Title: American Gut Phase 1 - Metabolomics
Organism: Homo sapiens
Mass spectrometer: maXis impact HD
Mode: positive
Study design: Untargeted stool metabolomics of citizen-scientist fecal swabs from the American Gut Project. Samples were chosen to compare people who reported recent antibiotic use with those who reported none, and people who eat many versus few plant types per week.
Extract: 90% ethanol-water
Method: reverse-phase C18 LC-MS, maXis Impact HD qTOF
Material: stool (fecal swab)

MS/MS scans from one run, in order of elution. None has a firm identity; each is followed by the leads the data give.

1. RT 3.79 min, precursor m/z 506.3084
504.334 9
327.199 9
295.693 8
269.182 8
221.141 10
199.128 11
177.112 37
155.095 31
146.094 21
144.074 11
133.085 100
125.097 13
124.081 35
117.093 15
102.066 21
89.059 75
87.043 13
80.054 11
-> By mass alone: 89.059 C4H9O2+, 87.043 C4H7O2+.

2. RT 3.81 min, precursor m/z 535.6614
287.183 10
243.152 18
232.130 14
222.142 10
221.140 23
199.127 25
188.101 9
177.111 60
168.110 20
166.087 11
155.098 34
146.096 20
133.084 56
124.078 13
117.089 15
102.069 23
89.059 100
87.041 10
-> By mass alone: 146.096 C10H12N+, 89.059 C4H9O2+.

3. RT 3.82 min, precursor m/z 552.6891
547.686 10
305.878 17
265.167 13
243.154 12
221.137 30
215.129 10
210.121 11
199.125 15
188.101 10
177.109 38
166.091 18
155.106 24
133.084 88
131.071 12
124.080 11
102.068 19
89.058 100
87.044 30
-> By mass alone: 87.044 C4H7O2+.

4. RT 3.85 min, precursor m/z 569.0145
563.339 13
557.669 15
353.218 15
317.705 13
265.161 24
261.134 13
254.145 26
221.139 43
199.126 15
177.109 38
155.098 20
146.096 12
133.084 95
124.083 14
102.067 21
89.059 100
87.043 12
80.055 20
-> By mass alone: 146.096 C10H12N+, 89.059 C4H9O2+, 87.043 C4H7O2+.

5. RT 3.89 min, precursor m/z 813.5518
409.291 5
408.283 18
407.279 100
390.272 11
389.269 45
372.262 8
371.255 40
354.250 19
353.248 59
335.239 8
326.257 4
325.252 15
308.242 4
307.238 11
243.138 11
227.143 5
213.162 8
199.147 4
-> The ion is C48H77O10+.

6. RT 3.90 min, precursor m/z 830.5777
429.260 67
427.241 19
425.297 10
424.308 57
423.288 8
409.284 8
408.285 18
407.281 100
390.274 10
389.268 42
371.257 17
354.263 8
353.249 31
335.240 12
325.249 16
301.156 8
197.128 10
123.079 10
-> Tentatively 3-alpha-7-beta-12-keto, CC(CCC(=O)O)C1CCC2C3C(O)CC4CC(O)CCC4(C)C3CC(=O)C12C or a related isomer (C24H38O5, [2M+NH4]+). This ion alone may not settle the call. Estimated probability 0.60.
Fragment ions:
  123.079 C8H11O+
  301.156 C22H21O+
  335.240 C17H35O6+
  354.263 C20H36NO4+
  371.257 C24H35O3+
  389.268 C24H37O4+
  390.274 C24H38O4+•
  407.281 C27H37NO2+•
  423.288 C28H39O3+
  424.308 C32H40+•
  427.241 C33H31+
  429.260 C26H37O5+

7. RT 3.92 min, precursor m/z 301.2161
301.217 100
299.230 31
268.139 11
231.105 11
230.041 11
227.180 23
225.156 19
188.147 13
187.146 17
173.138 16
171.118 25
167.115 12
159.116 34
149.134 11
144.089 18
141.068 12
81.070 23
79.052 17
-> By mass alone: 159.116 C12H15+, 81.070 C6H9+.

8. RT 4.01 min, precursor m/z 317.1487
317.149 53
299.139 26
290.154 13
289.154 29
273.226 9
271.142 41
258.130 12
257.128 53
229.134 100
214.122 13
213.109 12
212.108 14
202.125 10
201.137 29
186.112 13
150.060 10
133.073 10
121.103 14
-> Ion C17H21N2O4+, likely [M+H]+ of C17H20N2O4; structure open. Estimated probability 0.80.
Fragment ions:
  186.112 C9H16NO3+ (C8H5NO lost)
  201.137 C13H17N2+ (C4H4O4 lost)
  214.122 C14H16NO+ (C3H5NO3 lost)
  257.128 C15H17N2O2+ (C2H4O2 lost)
  271.142 C16H19N2O2+ (CH2O2 lost)
  289.154 C16H21N2O3+ (CO lost)
  299.139 C17H19N2O3+ (H2O lost)
  317.149 precursor

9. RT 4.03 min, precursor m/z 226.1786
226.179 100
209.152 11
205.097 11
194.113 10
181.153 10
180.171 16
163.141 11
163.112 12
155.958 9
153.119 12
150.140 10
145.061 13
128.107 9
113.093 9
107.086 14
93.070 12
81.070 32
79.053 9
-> The ion is C13H24NO2+. This scan alone may not settle the call.

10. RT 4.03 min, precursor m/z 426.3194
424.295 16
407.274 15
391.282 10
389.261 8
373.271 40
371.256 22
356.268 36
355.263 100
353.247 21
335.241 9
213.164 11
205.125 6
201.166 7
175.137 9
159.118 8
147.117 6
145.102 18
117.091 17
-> [M+NH4]+ of C24H40O5; probably cholic acid, CC(CCC(=O)O)C1CCC2C3C(O)CC4CC(O)CCC4(C)C3CC(O)C12C or a near isomer. Class: Steroids and steroid derivatives. Estimated probability 0.77.
Chance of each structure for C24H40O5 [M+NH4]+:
  cholic acid, CC(CCC(=O)O)C1CCC2C3C(O)CC4CC(O)CCC4(C)C3CC(O)C12C, p=5%
  avicholic acid, CC(CCC(=O)O)C1C(O)CC2C3C(O)CC4CC(O)CCC4(C)C3CCC21C, p=5%
  1,3,12-Trihydroxycholan-24-oic acid, CC(CCC(=O)O)C1CCC2C3CCC4CC(O)CC(O)C4(C)C3CC(O)C12C, p=5%
  CC(CCC(=O)O)C1CCC2C3C(O)CC4CC(O)CCC4(C)C3C(O)CC12C, p=5%
  3a,4b,12a-Trihydroxy-5b-cholanoic acid, CC(CCC(=O)O)C1CCC2C3CCC4C(O)C(O)CCC4(C)C3CC(O)C12C, p=5%
  none of these, p=75%
Fragment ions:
  117.091 C6H13O2+
  213.164 C16H21+
  355.263 C24H35O2+ (H9NO3 lost)
  373.271 C24H37O3+ (2 H2O + NH3 lost)
  391.282 C24H39O4+ (H2O + NH3 lost)

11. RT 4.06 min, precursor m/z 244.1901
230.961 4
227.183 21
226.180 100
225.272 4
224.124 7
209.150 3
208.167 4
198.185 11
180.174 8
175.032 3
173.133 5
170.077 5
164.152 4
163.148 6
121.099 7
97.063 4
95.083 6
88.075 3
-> Tentatively N-Undecanoylglycine, CCCCCCCCCCC(=O)NCC(=O)O or a related isomer (C13H25NO3, [M+H]+). This scan alone may not settle the call. Estimated probability 0.54.
Chance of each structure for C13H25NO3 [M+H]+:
  N-Undecanoylglycine, CCCCCCCCCCC(=O)NCC(=O)O, p=48%
  none of these, p=52%
Fragment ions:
  180.174 C12H22N+ (CH2O2 + H2O lost)
  198.185 C12H24NO+ (CH2O2 lost)
  226.180 C13H24NO2+ (H2O lost)

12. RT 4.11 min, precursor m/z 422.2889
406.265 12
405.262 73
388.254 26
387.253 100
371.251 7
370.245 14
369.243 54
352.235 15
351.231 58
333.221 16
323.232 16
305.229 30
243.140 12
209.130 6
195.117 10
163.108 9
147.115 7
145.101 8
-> The ion is C24H40NO5+. This scan alone may not settle the call.

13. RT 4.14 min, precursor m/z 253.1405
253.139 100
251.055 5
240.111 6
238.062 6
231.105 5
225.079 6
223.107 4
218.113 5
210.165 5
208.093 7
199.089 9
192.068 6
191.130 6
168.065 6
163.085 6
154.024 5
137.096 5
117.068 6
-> The ion is C12H22NaO4+. This ion alone may not settle the call.

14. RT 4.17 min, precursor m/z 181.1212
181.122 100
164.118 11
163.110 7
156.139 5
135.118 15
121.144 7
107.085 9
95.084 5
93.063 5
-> Ion formula probably C11H17O2+.

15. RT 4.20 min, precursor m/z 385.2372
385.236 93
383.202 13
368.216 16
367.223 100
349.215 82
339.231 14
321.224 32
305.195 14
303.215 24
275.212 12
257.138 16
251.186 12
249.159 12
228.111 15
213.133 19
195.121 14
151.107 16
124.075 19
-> The ion is C24H33O4+.

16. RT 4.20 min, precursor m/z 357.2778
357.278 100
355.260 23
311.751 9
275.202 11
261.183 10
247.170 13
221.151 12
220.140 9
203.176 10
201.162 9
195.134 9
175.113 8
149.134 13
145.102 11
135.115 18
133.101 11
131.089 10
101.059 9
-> Ion formula probably C24H37O2+.

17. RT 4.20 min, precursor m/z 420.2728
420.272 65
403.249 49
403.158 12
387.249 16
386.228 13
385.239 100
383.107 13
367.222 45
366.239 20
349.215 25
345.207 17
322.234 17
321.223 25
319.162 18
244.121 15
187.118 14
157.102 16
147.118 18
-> The ion is C24H38NO5+.

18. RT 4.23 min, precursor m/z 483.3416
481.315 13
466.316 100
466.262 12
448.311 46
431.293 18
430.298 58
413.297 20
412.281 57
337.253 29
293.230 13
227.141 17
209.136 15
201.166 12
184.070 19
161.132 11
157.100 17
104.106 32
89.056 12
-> Tentatively glycocholic acid, CC(CCC(=O)NCC(=O)O)C1CCC2C3C(O)CC4CC(O)CCC4(C)C3CC(O)C12C or a related isomer (C26H43NO6, [M+NH4]+). Class: Steroids and steroid derivatives. Estimated probability 0.58.
Fragment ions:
  104.106 C5H14NO+
  157.100 C12H13+
  161.132 C12H17+
  227.141 C16H19O+
  293.230 C15H33O5+ (C11H14N2O lost)
  412.281 C26H38NO3+ (H9NO3 lost)
  413.297 C22H41N2O5+ (C4H6O lost)
  466.316 C26H44NO6+ (NH3 lost)

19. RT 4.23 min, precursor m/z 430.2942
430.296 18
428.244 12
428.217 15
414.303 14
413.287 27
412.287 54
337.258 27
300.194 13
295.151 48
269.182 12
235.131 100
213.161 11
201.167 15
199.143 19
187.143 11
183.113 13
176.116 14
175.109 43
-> Ion formula probably C26H40NO4+. Some main peaks are unassigned, so the spectrum may be mixed.

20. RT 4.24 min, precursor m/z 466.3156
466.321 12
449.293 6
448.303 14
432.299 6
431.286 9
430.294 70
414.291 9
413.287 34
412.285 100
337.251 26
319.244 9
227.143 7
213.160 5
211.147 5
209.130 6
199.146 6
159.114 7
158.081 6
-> The ion is C26H44NO6+. Class: Steroids and steroid derivatives. This scan alone may not settle the call. Estimated probability 0.97.
Fragment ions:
  158.081 C7H12NO3+
  199.146 C15H19+
  211.147 C16H19+
  337.251 C24H33O+ (C2H11NO5 lost)
  430.294 C26H40NO4+ (2 H2O lost)
  448.303 C26H42NO5+ (H2O lost)

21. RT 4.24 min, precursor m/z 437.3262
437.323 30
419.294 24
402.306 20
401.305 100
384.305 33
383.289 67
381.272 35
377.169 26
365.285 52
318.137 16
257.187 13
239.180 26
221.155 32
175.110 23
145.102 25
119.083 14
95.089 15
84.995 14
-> Ion formula probably C26H45O5+.

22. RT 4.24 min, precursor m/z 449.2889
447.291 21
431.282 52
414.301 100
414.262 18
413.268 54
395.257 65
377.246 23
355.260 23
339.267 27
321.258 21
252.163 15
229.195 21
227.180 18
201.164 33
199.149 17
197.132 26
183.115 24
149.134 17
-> Ion formula probably C26H41O6+.

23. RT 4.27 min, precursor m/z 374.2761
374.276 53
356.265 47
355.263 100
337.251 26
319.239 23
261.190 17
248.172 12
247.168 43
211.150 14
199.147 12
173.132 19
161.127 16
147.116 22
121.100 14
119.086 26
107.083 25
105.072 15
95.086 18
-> By mass alone: 173.132 C13H17+, 147.116 C11H15+, 95.086 C7H11+.

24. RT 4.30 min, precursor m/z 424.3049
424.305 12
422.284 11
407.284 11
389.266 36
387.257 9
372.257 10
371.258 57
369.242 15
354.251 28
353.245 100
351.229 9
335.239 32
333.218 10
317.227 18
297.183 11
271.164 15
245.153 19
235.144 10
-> Tentatively 7-Ketodeoxycholic acid, CC(CCC(=O)O)C1CCC2C3C(=O)CC4CC(O)CCC4(C)C3CC(O)C12C (C24H38O5, [M+NH4]+). Estimated probability 0.63.
Chance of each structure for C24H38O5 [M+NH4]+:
  7-Ketodeoxycholic acid, CC(CCC(=O)O)C1CCC2C3C(=O)CC4CC(O)CCC4(C)C3CC(O)C12C, p=63%
  none of these, p=37%
Fragment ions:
  353.245 C24H33O2+ (H9NO3 lost)
  371.258 C24H35O3+ (2 H2O + NH3 lost)
  389.266 C24H37O4+ (H2O + NH3 lost)
  424.305 precursor

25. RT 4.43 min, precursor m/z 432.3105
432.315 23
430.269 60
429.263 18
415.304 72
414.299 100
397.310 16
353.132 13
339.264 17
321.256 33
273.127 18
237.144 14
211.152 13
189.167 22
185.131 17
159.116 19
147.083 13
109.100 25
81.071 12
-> The ion is C26H42NO4+.
